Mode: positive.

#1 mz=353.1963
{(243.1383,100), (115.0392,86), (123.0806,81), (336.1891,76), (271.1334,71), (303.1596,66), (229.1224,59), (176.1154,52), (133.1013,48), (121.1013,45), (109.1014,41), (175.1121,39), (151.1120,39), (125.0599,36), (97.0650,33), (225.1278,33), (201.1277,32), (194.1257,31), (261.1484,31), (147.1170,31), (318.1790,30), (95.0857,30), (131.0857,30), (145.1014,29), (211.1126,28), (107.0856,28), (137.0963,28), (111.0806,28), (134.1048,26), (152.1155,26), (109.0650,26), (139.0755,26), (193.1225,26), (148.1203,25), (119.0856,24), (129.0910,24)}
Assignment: Ion formula probably C19H29O6+. (p = 0.54). Elutes at 9.4 min.
Peak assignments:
  303.1596 = C18H23O4+
  271.1334 = C17H19O3+
  261.1484 = C16H21O3+
  243.1383 = C16H19O2+
  225.1278 = C16H17O+
  201.1277 = C14H17O+
  193.1225 = C12H17O2+
  175.1121 = C12H15O+
  151.1120 = C10H15O+
  147.1170 = C11H15+
  145.1014 = C11H13+
  139.0755 = C8H11O2+
  137.0963 = C9H13O+
  129.0910 = C7H13O2+
  125.0599 = C7H9O2+
  119.0856 = C9H11+
  115.0392 = C5H7O3+
  111.0806 = C7H11O+
  109.1014 = C8H13+
  109.0650 = C7H9O+
  107.0856 = C8H11+
  97.0650 = C6H9O+
  95.0857 = C7H11+

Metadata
Source: Pseudo-nitzschia cuspidata
Mass spectrometer: Q Exactive
Study design: Cultures of the diatom Pseudo-nitzschia cuspidata treated with jasmonic acid were analysed by LC-MS on a Q Exactive, alongside domoic acid and related standards, blanks and QC runs.
Run details: treatment: jasmonic acid; method: Q Exactive
Study: 220420 PcuspJA EnvMetabOrbi
Keywords: Ocean
